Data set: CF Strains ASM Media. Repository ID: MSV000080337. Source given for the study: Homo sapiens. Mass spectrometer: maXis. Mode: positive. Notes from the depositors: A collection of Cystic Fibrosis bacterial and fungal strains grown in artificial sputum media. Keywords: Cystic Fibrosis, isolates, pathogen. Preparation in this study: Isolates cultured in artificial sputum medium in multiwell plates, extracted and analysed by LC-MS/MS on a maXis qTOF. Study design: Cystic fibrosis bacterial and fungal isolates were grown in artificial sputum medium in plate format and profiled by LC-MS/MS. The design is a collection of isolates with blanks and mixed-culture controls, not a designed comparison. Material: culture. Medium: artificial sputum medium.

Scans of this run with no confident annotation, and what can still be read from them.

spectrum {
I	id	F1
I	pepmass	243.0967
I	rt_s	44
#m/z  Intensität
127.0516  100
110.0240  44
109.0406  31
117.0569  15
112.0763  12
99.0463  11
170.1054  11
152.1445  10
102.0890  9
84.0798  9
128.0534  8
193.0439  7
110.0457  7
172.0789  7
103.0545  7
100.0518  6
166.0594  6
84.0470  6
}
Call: Likely 5-Methyl-3-deoxyuridine, Cc1cn(C2OC(CO)CC2O)c(=O)[nH]c1=O or a close isomer (C10H14N2O5, [M+H]+). Class: Pyrimidine nucleosides.
Possible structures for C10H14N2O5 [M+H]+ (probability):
Thymidine, Cc1cn(C2CC(O)C(CO)O2)c(=O)[nH]c1=O (30%)
Cc1cn(C2CCOC(CO)O2)c(=O)[nH]c1=O (12%)
5-Methyl-3-deoxyuridine, Cc1cn(C2OC(CO)CC2O)c(=O)[nH]c1=O (6%)
Cc1cn(C2OCC(O)C2CO)c(=O)nc1O (4%)
COC1CC(O)C(n2cc(C)c(=O)[nH]c2=O)O1 (3%)
none of these (45%)
Peaks:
84.0798 C5H10N+
103.0545 C8H7+
109.0406 C5H5N2O+
110.0240 C5H4NO2+
112.0763 C6H10NO+
127.0516 C5H7N2O2+

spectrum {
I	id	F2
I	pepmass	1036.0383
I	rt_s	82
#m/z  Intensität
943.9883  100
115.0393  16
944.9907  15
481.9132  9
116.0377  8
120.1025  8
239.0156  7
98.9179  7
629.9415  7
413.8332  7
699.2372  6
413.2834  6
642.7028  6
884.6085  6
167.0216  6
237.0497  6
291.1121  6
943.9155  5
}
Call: Fragments with one fitting formula: 120.1025 C5H14NO2+, 115.0393 C5H7O3+. No formula scored well. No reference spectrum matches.

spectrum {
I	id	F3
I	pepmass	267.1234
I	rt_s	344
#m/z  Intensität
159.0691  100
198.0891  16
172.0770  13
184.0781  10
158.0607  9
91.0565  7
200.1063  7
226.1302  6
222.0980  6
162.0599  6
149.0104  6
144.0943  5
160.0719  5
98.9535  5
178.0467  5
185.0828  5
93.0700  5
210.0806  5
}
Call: Tentative formulas, best first: C15H15N4O+ (58% of fragment height). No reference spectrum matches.

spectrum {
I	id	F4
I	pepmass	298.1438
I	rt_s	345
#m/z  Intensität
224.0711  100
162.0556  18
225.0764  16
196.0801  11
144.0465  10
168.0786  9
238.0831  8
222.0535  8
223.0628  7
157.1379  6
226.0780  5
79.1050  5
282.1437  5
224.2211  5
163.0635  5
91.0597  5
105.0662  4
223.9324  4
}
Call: C18H20NO3+; most likely C18H19NO3 as [M+H]+. No structure assigned.
Peaks:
162.0556 C9H8NO2+
224.0711 C14H10NO2+ (C4H10O lost)

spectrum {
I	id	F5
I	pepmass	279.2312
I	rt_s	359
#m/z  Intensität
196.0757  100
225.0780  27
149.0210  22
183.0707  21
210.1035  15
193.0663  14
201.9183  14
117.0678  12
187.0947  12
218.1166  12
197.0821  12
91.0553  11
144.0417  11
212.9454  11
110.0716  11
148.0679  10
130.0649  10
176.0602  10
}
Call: Ion formula probably C18H31O2+. A better scan would help confirm this. Some main peaks are unassigned, so the spectrum may be mixed.

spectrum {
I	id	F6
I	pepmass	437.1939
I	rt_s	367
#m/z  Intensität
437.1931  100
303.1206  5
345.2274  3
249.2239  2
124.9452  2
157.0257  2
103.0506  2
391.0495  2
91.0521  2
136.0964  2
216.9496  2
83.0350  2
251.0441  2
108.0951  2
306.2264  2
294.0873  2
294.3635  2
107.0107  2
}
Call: Ion formula probably C24H30NaO6+. A better scan would help confirm this.

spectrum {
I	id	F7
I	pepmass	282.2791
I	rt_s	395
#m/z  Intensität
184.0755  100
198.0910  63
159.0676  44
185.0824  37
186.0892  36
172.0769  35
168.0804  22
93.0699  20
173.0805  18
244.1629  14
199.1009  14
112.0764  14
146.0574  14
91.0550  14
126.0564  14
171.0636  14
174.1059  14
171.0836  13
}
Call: No formula scored well. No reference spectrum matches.

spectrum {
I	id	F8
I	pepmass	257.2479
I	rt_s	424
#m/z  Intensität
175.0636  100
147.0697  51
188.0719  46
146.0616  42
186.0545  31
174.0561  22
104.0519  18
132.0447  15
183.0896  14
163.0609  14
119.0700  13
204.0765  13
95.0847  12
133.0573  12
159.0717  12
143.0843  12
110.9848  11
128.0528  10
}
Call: Ion formula probably C16H33O2+. Some main peaks are unassigned, so the spectrum may be mixed.

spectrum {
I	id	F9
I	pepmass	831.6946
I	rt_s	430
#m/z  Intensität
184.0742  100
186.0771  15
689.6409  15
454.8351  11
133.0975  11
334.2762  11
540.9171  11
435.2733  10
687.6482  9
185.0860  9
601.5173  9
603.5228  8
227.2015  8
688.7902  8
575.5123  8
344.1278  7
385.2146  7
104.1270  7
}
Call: A weak lead: SM 42:0;O4, C47H97N2O8P, [M+H-H2O]+.
Peaks:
133.0975 C5H13N2O2+
227.2015 C14H27O2+
334.2762 C21H36NO2+

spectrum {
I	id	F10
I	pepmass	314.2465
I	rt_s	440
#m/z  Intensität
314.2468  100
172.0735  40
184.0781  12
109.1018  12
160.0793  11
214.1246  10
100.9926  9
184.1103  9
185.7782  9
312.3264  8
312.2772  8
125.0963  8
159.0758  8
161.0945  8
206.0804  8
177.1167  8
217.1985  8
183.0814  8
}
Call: Ion formula probably C21H32NO+. A better scan would help confirm this.

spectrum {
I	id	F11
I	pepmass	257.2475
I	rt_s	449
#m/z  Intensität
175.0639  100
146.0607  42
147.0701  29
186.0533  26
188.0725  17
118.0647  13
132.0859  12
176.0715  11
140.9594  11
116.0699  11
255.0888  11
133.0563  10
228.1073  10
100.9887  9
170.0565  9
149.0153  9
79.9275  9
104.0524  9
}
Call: Ion formula probably C16H33O2+. Some main peaks are unassigned, so the spectrum may be mixed.

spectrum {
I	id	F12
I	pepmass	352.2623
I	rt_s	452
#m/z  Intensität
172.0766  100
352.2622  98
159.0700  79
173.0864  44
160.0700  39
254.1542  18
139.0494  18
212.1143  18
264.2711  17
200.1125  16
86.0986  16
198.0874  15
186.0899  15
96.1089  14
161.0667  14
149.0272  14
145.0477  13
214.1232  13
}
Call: C24H34NO+; most likely C24H33NO as [M+H]+. No structure assigned. Some main peaks are unassigned, so the spectrum may be mixed.

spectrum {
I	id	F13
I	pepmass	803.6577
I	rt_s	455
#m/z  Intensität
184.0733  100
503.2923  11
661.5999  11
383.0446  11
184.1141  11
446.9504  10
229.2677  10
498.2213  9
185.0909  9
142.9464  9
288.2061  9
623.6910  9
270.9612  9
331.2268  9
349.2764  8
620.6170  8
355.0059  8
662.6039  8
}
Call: A weak lead: SM 40:1;O3, C45H91N2O7P, [M+H]+. A better scan would help confirm this.
Peaks:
184.0733 C5H15NO4P+
185.0909 C8H13N2O3+
331.2268 C21H31O3+
620.6170 C44H78N+

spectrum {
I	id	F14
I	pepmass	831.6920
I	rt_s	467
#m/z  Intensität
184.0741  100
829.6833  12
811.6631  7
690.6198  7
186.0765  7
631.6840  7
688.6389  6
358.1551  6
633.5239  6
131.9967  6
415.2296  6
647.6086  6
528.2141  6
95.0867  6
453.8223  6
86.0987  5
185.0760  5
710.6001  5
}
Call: Ion formula probably C47H96N2O7P+.
Peaks:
95.0867 C7H11+
184.0741 C5H15NO4P+
631.6840 C43H87N2+
633.5239 C36H74O6P+
688.6389 C41H87NO4P+

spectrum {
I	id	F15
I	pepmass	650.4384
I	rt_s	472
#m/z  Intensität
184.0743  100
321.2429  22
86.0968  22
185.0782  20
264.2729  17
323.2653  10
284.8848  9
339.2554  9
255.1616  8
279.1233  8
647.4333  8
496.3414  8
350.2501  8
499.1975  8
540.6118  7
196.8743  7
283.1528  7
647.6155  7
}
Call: A weak lead: PC 25:1;O, C33H64NO9P, [M+H]+.
Peaks:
86.0968 C5H12N+
279.1233 C15H19O5+
283.1528 C15H23O5+
321.2429 C20H33O3+
350.2501 C24H32NO+
496.3414 C24H51NO7P+

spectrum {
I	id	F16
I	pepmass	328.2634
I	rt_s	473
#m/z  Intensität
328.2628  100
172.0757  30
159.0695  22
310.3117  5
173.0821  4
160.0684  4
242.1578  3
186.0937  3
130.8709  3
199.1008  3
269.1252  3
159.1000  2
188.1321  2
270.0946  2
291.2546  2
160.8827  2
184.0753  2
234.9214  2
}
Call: C22H34NO+; most likely C22H33NO as [M+H]+. No structure assigned. Class: Quinolines and derivatives.
Possible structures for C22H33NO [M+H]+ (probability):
2-Tridecyl-1H-quinolin-4-one, CCCCCCCCCCCCCc1cc(=O)c2ccccc2[nH]1 (29%)
2-dodecyl-1-methylquinolin-4-one, CCCCCCCCCCCCc1cc(=O)c2ccccc2n1C (4%)
none of these (67%)
Peaks:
172.0757 C11H10NO+

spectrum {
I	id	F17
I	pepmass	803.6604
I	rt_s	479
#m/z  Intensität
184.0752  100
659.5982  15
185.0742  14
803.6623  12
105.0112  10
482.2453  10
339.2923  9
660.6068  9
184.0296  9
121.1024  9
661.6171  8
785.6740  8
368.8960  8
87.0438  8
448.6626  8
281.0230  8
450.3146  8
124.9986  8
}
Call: Ion formula probably C45H92N2O7P+.
Peaks:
87.0438 C4H7O2+
121.1024 C9H13+
184.0752 C12H10NO+
660.6068 C39H83NO4P+
803.6623 C45H92N2O7P+ precursor

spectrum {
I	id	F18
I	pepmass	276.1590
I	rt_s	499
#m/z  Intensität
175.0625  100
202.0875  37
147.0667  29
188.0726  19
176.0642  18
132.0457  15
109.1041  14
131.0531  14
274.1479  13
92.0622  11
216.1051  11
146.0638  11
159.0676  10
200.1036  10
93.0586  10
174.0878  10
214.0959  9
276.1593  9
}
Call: C16H22NO3+; most likely C16H21NO3 as [M+H]+. No structure assigned.
Peaks:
132.0457 C8H6NO+
202.0875 C12H12NO2+ (C4H10O lost)
276.1593 C16H22NO3+ precursor

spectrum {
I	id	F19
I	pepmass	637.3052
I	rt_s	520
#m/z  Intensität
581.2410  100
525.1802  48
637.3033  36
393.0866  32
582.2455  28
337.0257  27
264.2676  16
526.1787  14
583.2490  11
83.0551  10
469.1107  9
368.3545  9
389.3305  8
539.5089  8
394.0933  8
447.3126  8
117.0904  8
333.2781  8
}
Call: Ion formula probably C33H51O8P2+.
Possible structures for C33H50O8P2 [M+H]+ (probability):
CC(C)(C)c1ccc(OP2(=O)OCC3(CO2)COP(=O)(Oc2ccc(C(C)(C)C)cc2C(C)(C)C)OC3)c(C(C)(C)C)c1 (47%)
none of these (53%)
Peaks:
117.0904 C6H13O2+
333.2781 C22H37O2+
393.0866 C15H23O8P2+
525.1802 C25H35O8P2+
581.2410 C29H43O8P2+ (C4H8 lost)
637.3033 C33H51O8P2+ precursor

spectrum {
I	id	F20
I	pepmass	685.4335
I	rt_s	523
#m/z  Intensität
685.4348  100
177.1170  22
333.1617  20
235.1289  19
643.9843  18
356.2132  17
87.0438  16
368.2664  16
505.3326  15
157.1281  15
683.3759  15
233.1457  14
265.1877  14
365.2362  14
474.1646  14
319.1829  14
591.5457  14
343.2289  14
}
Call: Ion formula probably C42H63NaO4P+. This ion alone may not settle the call.

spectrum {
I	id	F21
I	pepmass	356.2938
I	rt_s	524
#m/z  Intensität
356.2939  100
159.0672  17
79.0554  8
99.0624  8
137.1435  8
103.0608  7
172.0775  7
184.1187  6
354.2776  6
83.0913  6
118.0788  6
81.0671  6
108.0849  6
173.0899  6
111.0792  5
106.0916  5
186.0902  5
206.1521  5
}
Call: Composition C24H38NO+; not identified further. A better scan would help confirm this.

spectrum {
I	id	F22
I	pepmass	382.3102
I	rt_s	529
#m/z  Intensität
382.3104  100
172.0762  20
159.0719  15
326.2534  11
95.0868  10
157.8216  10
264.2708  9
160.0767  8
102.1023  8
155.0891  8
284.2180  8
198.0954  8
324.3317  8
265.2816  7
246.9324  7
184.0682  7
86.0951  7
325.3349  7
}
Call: Ion formula probably C26H40NO+. A better scan would help confirm this.

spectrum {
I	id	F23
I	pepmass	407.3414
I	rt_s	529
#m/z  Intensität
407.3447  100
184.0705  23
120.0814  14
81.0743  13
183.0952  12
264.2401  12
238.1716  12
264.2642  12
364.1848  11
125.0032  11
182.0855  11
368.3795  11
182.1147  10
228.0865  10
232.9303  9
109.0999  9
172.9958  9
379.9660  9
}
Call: Fragments with one fitting formula: 120.0814 C8H10N+. Possible markers: 120.0814 (phenylalanine immonium). No formula scored well. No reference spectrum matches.

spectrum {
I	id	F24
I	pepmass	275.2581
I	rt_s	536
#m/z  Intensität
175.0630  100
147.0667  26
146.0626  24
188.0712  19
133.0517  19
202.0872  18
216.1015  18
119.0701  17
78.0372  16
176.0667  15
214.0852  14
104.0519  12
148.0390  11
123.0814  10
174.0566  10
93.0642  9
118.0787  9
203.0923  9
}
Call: Ion formula probably C16H35O3+. This ion alone may not settle the call. Some main peaks are unassigned, so the spectrum may be mixed.

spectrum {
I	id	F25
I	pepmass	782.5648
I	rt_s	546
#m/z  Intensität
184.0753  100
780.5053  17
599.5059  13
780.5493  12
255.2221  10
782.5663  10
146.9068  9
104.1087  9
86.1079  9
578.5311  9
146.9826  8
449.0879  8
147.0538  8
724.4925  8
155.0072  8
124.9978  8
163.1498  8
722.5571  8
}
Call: Likely the lipid PC 36:4 (C44H80NO8P, [M+H]+).
Peaks:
184.0753 C12H10NO+
599.5059 C39H67O4+
724.4925 C40H71NO8P+ (C4H10 lost)
782.5663 C44H81NO8P+ precursor
